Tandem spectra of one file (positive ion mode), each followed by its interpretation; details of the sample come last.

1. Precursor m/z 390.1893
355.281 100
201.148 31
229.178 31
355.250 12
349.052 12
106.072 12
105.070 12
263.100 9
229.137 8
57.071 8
Small ions: 105.070 C8H9+, 57.071 C4H9+. tR 33 s.

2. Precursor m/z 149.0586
149.060 100 C9H9O2+ precursor
105.034 63 C7H5O+ (loss of C2H4O)
77.041 52
121.033 10
65.044 4
51.032 4
50.017 3
93.033 3 C6H5O+ (loss of C3H4O)
93.052 2
121.104 2
Ion formula probably C9H9O2+. Possibly formed in the source. tR 40 s.

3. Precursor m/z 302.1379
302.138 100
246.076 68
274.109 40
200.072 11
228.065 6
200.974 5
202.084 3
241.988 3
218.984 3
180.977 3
Tentative formulas, best first: C17H20NO4+ (score 0.76, explains 46%). If right, neutral C17H19NO4, [M+H]+. Under C17H20NO4+: fragments: 274.109 C15H16NO4+, 246.076 C13H12NO4+, 228.065 C13H10NO3+, 200.072 C12H10NO2+. Losses from the precursor: C2H4 to 274.109, C4H8 to 246.076. tR 55 s.

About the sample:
Method: positive mode
Material: lipid standards
Run type: standard
Data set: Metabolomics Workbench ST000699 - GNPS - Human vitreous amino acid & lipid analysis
